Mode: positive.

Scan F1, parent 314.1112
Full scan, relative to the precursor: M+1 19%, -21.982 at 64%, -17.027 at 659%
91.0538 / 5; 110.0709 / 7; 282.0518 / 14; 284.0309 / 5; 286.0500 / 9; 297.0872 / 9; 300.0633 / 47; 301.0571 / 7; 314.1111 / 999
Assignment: Ion formula C14H17N3NaO4+; adduct and structure open. Another ion of the same compound would help confirm this. RT = 3.3 min Collision energy 32.

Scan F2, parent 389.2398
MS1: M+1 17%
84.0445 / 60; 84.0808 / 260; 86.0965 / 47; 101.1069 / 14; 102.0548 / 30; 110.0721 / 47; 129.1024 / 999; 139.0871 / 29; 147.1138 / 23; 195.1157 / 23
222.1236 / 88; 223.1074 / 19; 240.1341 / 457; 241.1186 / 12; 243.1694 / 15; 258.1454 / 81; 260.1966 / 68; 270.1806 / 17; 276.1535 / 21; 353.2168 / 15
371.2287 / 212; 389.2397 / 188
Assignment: Tentatively Glu-Lys-Leu, CC(C)CC(NC(=O)C(CCCCN)NC(=O)C(N)CCC(=O)O)C(=O)O or a related isomer (C17H32N4O6, [M+H]+). Likely class: Polypeptides. Estimated probability 0.51. RT = 3.3 min Collision energy 32.
Annotated peaks: m/z 84.0445 C4H6NO+; m/z 84.0808 C5H10N+; m/z 86.0965 C5H12N+; m/z 110.0721 C5H8N3+; m/z 129.1024 C6H13N2O+; m/z 240.1341 C11H18N3O3+; m/z 258.1454 C11H20N3O4+; m/z 260.1966 C12H26N3O3+; m/z 371.2287 C17H31N4O5+ (H2O lost); m/z 389.2397 C17H33N4O6+ (precursor)
Possible structures for C17H32N4O6 [M+H]+ (probability): Glu-Lys-Leu, CC(C)CC(NC(=O)C(CCCCN)NC(=O)C(N)CCC(=O)O)C(=O)O (8%); Glu-Lys-Ile, CCC(C)C(NC(=O)C(CCCCN)NC(=O)C(N)CCC(=O)O)C(=O)O (5%); other (87%)

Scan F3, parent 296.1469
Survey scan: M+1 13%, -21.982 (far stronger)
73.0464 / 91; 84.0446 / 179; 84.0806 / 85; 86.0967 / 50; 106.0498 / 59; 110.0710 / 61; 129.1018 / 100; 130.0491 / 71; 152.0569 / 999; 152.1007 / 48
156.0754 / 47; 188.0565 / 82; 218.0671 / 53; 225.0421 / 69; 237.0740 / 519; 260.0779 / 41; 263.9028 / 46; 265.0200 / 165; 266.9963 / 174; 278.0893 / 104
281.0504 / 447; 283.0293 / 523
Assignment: Ion formula C13H23NNaO5+; adduct and structure open. Another ion of the same compound would help confirm this. Much of the strong signal is not assigned to this ion. RT = 3.3 min Collision energy 32.

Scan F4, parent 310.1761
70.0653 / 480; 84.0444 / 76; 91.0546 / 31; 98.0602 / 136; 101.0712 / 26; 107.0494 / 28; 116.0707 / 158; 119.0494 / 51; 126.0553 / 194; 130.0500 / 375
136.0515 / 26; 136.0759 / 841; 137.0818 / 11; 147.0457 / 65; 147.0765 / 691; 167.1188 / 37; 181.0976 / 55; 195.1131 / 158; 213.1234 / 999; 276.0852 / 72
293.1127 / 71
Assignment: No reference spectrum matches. Candidate ion formulas, none certain: C15H24N3O4+ 0.68. If right, neutral C15H23N3O4, [M+H]+. Under C15H24N3O4+: assigned ions: 213.1234 C10H17N2O3+, 195.1131 C10H15N2O2+, 181.0976 C9H13N2O2+, 147.0765 C5H11N2O3+, 136.0759 C8H10NO+, 130.0500 C5H8NO3+, 126.0553 C6H8NO2+, 119.0494 C8H7O+, 116.0707 C5H10NO2+, 98.0602 C5H8NO+, 84.0444 C4H6NO+, 70.0653 C4H8N+. RT = 3.3 min Collision energy 32.

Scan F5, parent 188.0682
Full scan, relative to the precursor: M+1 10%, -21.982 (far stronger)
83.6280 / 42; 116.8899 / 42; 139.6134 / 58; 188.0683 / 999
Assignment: Ion formula C9H11NNaO2+; adduct and structure open. Another ion of the same compound would help confirm this. RT = 3.4 min Collision energy 32.

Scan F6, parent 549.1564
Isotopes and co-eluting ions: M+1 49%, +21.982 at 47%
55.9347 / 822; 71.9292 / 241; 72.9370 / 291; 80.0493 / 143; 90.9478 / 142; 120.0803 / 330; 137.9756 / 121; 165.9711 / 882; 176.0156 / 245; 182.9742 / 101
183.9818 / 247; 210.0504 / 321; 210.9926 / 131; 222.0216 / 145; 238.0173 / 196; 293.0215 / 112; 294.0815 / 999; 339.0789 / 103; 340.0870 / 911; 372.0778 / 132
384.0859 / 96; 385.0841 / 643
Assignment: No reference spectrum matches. No formula scored well. Fragments with one fitting formula: 120.0803 C8H10N+, 80.0493 C5H6N+. Commonly read as 120.0803 (phenylalanine immonium), though other structures fit. RT = 3.4 min Collision energy 32.

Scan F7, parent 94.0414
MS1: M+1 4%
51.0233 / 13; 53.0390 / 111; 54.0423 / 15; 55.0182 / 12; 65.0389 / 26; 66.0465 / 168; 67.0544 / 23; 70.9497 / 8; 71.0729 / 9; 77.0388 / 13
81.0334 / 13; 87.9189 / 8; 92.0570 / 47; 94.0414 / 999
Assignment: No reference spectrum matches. No formula scored well. Neutral losses: CO to 66.0465. Fragments with one fitting formula: 81.0334 C5H5O+, 77.0388 C6H5+, 65.0389 C5H5+, 55.0182 C3H3O+, 53.0390 C4H5+, 51.0233 C4H3+. RT = 3.4 min Collision energy 32.

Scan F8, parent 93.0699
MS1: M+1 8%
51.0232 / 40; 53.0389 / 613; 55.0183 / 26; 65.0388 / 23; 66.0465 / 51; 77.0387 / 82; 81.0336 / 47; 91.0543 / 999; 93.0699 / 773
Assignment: Ion formula C7H9+; adduct and structure open. RT = 3.4 min Collision energy 32.

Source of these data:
Organism: Homo sapiens
Acquired on: Thermo Q Exactive HF-X Orbitrap
Preparation in this study: Seminal plasma (50 µL) extracted with methanol containing tryptophan-d5, dried, reconstituted in water-methanol; reversed-phase UPLC HSS T3 C18, Q Exactive HF-X Orbitrap.
Run details: birth outcome: Live birth; clinical group: normal semen quality; material: seminal plasma; seminal quality: NSQ
Data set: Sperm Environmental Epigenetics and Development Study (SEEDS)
